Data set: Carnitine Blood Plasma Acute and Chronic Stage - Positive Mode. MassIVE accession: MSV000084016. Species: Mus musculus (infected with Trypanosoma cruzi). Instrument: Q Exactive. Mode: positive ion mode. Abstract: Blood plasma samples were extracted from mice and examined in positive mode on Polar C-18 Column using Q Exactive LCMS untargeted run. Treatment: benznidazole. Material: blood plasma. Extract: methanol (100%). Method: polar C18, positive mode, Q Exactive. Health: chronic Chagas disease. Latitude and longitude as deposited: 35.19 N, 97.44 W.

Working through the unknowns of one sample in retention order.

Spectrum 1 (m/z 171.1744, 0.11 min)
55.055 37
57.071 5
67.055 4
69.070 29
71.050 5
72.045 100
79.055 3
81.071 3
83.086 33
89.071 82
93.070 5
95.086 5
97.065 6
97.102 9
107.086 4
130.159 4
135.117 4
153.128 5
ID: Fragments: 83.086 C6H11+, 55.055 C4H7+. C11H23O+; most likely C11H22O as [M+H]+. No structure assigned.

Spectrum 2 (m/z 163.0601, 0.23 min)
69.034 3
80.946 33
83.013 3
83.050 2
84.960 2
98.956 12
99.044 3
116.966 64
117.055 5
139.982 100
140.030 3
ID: Ion formula C6H11O5+; adduct and structure open. Some main peaks are unassigned, so the spectrum may be mixed.

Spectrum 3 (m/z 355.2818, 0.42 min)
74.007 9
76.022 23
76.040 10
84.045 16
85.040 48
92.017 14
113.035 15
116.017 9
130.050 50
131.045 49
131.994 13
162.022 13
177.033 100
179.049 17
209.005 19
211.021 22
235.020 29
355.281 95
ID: Low-mass fragments fit 130.050 C5H8NO3+, 113.035 C4H5N2O2+, 85.040 C3H5N2O+, 84.045 C4H6NO+, 76.040 C2H6NO2+. Possible markers: 84.045 (glutamate or glutamine fragment).

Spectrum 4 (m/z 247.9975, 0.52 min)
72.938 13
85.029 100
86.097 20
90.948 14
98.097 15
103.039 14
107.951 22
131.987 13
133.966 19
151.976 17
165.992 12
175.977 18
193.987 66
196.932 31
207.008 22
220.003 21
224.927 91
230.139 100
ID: Reads as inorganic or metal-containing ion. Confidence 0.80.

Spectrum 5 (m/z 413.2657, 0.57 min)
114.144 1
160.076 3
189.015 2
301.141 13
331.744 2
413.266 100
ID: [M+Na]+ of C24H38O4; a weak lead is Dioctyl Phthalate, CCCCCCCCOC(=O)c1ccccc1C(=O)OCCCCCCCC or something close to it. Likely class: Benzene and substituted derivatives. Confidence 0.56.
Chance of each structure for C24H38O4 [M+Na]+: 44% Dioctyl Phthalate, CCCCCCCCOC(=O)c1ccccc1C(=O)OCCCCCCCC; 10% Diisooctyl phthalate, CC(C)CCCCCOC(=O)c1ccccc1C(=O)OCCCCCC(C)C; 46% not listed

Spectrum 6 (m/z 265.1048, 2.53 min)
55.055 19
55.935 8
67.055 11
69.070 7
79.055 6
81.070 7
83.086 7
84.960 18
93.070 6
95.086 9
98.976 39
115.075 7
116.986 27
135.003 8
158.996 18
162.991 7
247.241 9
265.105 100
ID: Low-mass fragments fit 95.086 C7H11+, 83.086 C6H11+, 69.070 C5H9+, 67.055 C5H7+, 55.055 C4H7+.

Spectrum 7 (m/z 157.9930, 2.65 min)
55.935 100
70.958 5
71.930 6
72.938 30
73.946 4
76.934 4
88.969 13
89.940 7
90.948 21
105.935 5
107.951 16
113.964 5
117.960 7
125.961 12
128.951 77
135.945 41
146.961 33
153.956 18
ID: Reads as inorganic or metal-containing ion. Confidence 0.80.

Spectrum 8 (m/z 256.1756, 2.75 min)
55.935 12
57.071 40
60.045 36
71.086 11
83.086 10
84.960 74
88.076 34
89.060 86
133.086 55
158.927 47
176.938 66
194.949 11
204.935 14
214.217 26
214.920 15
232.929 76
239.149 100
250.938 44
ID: Losses from the precursor: NH3 to 239.149. Peaks explained: 239.149 C10H23O6+, 89.060 C4H9O2+. Ion formula C10H26NO6+; adduct and structure open.

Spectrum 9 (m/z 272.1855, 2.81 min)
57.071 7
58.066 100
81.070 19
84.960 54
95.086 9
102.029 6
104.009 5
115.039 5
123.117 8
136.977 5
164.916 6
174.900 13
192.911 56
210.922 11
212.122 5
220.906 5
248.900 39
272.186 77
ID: Assigned ions: 95.086 C7H11+, 81.070 C6H9+, 58.066 C3H8N+. C14H26NO4+; most likely C14H25NO4 as [M+H]+. No structure assigned.

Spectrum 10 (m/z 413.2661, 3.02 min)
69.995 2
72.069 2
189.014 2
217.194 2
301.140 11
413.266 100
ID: [M+Na]+ of C24H38O4; a weak lead is Dioctyl Phthalate, CCCCCCCCOC(=O)c1ccccc1C(=O)OCCCCCCCC or something close to it. Confidence 0.57.
Chance of each structure for C24H38O4 [M+Na]+: 44% Dioctyl Phthalate, CCCCCCCCOC(=O)c1ccccc1C(=O)OCCCCCCCC; 15% Diisooctyl phthalate, CC(C)CCCCCOC(=O)c1ccccc1C(=O)OCCCCCC(C)C; 5% CCCCCCC(C)OC(=O)c1ccccc1C(=O)OC(C)CCCCCC; 36% not listed

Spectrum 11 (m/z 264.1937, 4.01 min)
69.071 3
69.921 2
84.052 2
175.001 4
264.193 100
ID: Ion formula C14H27NNaO2+; adduct and structure open. Another ion of the same compound would help confirm this.

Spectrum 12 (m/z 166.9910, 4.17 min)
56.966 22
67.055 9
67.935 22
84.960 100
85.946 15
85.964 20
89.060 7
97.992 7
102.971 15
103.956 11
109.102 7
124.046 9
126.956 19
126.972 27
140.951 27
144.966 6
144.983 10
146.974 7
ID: Reads as inorganic or metal-containing ion. Confidence 0.65.

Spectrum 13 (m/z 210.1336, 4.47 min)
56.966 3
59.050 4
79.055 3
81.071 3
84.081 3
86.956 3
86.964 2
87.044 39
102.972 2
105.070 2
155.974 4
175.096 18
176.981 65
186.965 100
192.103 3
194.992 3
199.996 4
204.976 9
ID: Losses from the precursor: H2O + NH3 to 175.096. Ion formula probably C8H20NO5+. The call may need more than this one scan. Some main peaks are unassigned, so the spectrum may be mixed.

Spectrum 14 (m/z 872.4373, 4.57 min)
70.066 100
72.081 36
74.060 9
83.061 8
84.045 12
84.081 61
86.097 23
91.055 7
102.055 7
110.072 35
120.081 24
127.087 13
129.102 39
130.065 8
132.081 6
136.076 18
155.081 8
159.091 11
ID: Low-mass fragments fit 120.081 C8H10N+, 110.072 C5H8N3+, 84.081 C5H10N+, 72.081 C4H10N+, 70.066 C4H8N+. Possible markers: 120.081 (phenylalanine immonium), 110.072 (histidine immonium), 84.081 (lysine or pipecolate immonium).

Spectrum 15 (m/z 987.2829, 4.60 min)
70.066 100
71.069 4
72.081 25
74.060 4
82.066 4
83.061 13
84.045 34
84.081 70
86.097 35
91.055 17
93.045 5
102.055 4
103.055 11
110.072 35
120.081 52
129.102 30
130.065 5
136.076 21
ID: Low-mass fragments fit 120.081 C8H10N+, 110.072 C5H8N3+, 86.097 C5H12N+, 84.081 C5H10N+, 70.066 C4H8N+. Possible markers: 120.081 (phenylalanine immonium), 110.072 (histidine immonium), 86.097 (leucine or isoleucine immonium).

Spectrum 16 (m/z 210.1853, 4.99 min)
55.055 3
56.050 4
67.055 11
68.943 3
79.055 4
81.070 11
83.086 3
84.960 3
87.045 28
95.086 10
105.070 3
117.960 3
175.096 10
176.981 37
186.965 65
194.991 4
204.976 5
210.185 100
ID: Ion formula C13H24NO+; adduct and structure open. A better scan would help confirm this.

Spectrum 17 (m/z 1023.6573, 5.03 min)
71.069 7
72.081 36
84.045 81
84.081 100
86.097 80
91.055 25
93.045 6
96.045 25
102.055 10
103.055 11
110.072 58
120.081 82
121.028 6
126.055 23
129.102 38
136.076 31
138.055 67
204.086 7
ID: Low-mass fragments fit 120.081 C8H10N+, 110.072 C5H8N3+, 86.097 C5H12N+, 84.081 C5H10N+, 84.045 C4H6NO+. Possible markers: 120.081 (phenylalanine immonium), 110.072 (histidine immonium), 86.097 (leucine or isoleucine immonium).

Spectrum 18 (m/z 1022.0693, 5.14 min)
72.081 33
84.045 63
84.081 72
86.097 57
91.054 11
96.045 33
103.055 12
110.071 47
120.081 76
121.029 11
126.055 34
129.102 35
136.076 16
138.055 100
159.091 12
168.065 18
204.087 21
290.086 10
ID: Low-mass fragments fit 120.081 C8H10N+, 110.071 C5H8N3+, 86.097 C5H12N+, 84.081 C5H10N+, 84.045 C4H6NO+. Possible markers: 120.081 (phenylalanine immonium), 110.071 (histidine immonium), 86.097 (leucine or isoleucine immonium).

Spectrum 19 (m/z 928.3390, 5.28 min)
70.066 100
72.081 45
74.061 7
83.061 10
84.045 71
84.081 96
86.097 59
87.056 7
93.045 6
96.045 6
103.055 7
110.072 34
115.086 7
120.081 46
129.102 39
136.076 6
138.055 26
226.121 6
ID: Low-mass fragments fit 120.081 C8H10N+, 86.097 C5H12N+, 84.081 C5H10N+, 84.045 C4H6NO+, 70.066 C4H8N+. Possible markers: 120.081 (phenylalanine immonium), 86.097 (leucine or isoleucine immonium), 84.081 (lysine or pipecolate immonium).

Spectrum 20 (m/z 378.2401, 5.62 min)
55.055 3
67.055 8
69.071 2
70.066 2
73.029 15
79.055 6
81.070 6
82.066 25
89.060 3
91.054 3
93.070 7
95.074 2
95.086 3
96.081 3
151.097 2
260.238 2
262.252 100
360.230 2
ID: Fragment formulas: 93.070 C7H9+, 82.066 C5H8N+, 81.070 C6H9+, 79.055 C6H7+, 73.029 C3H5O2+, 67.055 C5H7+. Ion formula C18H37NO5P+; adduct and structure open.

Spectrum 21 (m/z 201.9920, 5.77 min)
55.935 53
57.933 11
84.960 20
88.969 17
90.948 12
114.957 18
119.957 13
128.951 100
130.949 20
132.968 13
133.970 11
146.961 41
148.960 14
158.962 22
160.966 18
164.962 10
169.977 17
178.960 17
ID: Reads as inorganic or metal-containing ion. Confidence 0.80.

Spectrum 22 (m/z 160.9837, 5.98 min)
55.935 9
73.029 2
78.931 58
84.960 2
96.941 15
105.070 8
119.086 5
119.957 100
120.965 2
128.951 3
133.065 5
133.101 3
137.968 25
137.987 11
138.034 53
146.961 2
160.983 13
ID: Reads as inorganic or metal-containing ion. Confidence 0.80.

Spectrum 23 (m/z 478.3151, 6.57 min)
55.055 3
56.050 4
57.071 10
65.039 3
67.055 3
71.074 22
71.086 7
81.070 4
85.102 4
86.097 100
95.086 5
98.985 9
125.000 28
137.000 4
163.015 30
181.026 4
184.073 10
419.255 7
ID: Low-mass fragments fit 86.097 C5H12N+, 71.086 C5H11+, 57.071 C4H9+.

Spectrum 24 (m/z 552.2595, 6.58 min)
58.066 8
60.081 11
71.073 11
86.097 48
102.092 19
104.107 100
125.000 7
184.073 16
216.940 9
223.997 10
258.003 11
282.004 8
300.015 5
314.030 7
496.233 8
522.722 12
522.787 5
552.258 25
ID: Low-mass fragments fit 104.107 C5H14NO+, 102.092 C5H12NO+, 86.097 C5H12N+, 60.081 C3H10N+, 58.066 C3H8N+. Possible markers: 104.107 (choline).

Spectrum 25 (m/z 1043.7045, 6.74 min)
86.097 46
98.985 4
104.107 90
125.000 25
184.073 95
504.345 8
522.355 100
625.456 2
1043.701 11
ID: Peaks explained: 184.073 C5H15NO4P+, 104.107 C5H14NO+. Ion formula C52H105N2O14P2+; adduct and structure open. Confidence 0.99.
